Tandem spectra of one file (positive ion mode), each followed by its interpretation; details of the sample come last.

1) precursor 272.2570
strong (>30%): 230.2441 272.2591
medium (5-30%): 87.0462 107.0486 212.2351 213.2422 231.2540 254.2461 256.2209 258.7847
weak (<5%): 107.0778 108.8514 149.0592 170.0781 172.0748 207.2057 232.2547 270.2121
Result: Ion formula C16H34NO2+; adduct and structure open. This scan alone may not settle the call. Observed at 6.0 min.

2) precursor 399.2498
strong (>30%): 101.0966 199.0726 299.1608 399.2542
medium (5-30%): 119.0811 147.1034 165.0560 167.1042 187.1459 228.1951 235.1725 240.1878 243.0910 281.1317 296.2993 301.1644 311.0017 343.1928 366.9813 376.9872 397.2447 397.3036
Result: [M+H]+ of C18H39O7P; best candidate, uncertain: Tri(butoxyethyl)phosphate, CCCCOCCOP(=O)(OCCOCCCC)OCCOCCCC. (p = 0.58). Observed at 6.1 min.
Assigned peaks: 101.0966 = C6H13O+; 167.1042 = C10H15O2+; 187.1459 = C14H19+; 299.1608 = C12H28O6P+
Candidates for C18H39O7P [M+H]+, with the chance of each: Tri(butoxyethyl)phosphate, CCCCOCCOP(=O)(OCCOCCCC)OCCOCCCC, p=73%; tris[1-(2-methylpropoxy)ethyl] phosphate, CC(C)COC(C)OP(=O)(OC(C)OCC(C)C)OC(C)OCC(C)C, p=4%; not listed, p=23%

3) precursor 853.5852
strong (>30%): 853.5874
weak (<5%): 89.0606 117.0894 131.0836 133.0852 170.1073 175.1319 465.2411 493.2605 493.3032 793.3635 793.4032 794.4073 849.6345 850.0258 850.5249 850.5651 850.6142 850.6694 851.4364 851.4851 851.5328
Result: Best ion formula, uncertain: C42H86NaO15+. This ion alone may not settle the call. Observed at 6.0 min.

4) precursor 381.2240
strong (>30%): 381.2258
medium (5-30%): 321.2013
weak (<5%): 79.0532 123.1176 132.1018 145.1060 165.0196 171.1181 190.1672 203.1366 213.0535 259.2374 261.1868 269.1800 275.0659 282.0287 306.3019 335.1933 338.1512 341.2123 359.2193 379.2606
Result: Best ion formula, uncertain: C19H34NaO6+. This scan alone may not settle the call. (p = 0.81). Observed at 6.0 min.
Assigned peaks: 79.0532 = C6H7+; 123.1176 = C9H15+; 321.2013 = C17H30NaO4+; 381.2258 = precursor

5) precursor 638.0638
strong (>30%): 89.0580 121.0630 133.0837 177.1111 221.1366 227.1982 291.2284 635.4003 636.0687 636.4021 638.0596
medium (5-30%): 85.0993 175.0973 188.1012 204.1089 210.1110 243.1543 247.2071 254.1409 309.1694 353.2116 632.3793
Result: Low-mass fragments fit 89.0580 C4H9O2+, 85.0993 C6H13+. Observed at 6.1 min.

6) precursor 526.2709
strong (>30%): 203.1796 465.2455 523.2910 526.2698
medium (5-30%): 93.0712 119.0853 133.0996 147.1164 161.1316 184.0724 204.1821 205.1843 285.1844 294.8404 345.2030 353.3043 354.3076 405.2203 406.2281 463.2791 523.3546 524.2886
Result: Low-mass fragments fit 161.1316 C12H17+, 147.1164 C11H15+, 119.0853 C9H11+. Observed at 6.0 min.

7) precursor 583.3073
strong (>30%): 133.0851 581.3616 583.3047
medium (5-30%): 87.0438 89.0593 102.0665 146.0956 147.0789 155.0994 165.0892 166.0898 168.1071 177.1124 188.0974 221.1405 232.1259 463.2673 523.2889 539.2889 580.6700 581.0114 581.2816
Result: Low-mass fragments fit 89.0593 C4H9O2+, 87.0438 C4H7O2+. Observed at 6.1 min.

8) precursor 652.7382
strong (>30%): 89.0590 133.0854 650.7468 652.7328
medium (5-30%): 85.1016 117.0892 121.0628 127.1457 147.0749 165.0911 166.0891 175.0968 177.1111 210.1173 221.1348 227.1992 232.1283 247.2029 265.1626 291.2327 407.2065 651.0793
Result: Low-mass fragments fit 89.0590 C4H9O2+, 85.1016 C6H13+. Observed at 6.1 min.

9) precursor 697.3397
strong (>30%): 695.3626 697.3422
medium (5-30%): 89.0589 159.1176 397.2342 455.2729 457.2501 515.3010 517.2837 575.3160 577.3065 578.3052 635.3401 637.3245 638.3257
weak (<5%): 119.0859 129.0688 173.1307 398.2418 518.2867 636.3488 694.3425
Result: Best ion formula, uncertain: C33H54NaO14+. This scan alone may not settle the call. (p = 0.80). Observed at 6.0 min.
Assigned peaks: 89.0589 = C4H9O2+; 119.0859 = C9H11+; 129.0688 = C10H9+; 397.2342 = C23H34NaO4+; 455.2729 = C26H40NaO5+; 457.2501 = C25H38NaO6+; 517.2837 = C22H45O13+; 635.3401 = C32H52NaO11+; 637.3245 = C33H49O12+; 697.3422 = precursor

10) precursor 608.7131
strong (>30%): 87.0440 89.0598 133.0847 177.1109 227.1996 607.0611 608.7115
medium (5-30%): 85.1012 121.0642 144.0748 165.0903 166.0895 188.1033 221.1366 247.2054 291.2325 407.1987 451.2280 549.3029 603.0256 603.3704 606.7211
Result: Low-mass fragments fit 144.0748 C5H10N3O2+, 89.0598 C4H9O2+, 87.0440 C4H7O2+, 85.1012 C6H13+. Observed at 6.1 min.

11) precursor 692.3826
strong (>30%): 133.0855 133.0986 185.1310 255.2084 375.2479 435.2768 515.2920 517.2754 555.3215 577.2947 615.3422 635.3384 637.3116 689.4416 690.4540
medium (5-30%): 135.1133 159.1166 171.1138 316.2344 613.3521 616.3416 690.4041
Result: Best ion formula, uncertain: C33H58NO14+. This scan alone may not settle the call. (p = 0.77). Observed at 6.0 min.
Assigned peaks: 133.0855 = C6H13O3+; 159.1166 = C12H15+; 185.1310 = C14H17+; 255.2084 = C19H27+; 375.2479 = C23H35O4+; 577.2947 = C31H45O10+; 613.3521 = C32H53O11+

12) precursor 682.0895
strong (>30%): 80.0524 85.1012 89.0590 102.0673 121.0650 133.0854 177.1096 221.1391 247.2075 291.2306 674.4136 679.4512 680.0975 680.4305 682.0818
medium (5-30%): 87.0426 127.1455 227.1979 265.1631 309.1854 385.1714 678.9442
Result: Low-mass fragments fit 89.0590 C4H9O2+, 87.0426 C4H7O2+, 85.1012 C6H13+. Observed at 6.1 min.

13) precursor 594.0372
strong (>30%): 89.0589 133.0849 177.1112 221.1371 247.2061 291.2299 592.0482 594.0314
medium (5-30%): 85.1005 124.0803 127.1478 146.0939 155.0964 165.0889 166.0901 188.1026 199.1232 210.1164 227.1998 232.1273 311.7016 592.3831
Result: Low-mass fragments fit 127.1478 C9H19+, 89.0589 C4H9O2+, 85.1005 C6H13+. Observed at 6.1 min.

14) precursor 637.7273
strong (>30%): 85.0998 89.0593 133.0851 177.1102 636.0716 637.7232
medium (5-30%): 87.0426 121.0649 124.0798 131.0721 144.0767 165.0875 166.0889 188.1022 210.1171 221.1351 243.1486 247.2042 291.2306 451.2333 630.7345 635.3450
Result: Low-mass fragments fit 89.0593 C4H9O2+, 87.0426 C4H7O2+, 85.0998 C6H13+. Observed at 6.1 min.

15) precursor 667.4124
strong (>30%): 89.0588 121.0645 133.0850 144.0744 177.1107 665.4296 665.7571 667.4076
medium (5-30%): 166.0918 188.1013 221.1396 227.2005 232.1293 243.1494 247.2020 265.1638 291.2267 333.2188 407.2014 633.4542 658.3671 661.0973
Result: Low-mass fragments fit 144.0744 C5H10N3O2+, 89.0588 C4H9O2+. Observed at 6.1 min.

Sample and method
Organism: Homo sapiens
Mass spectrometer: maXis
Study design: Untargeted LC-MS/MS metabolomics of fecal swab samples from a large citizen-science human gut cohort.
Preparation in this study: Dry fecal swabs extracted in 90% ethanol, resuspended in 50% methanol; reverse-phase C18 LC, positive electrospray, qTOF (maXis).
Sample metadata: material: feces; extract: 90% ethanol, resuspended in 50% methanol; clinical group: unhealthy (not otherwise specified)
Project: AmericanGut3K dataset
MassIVE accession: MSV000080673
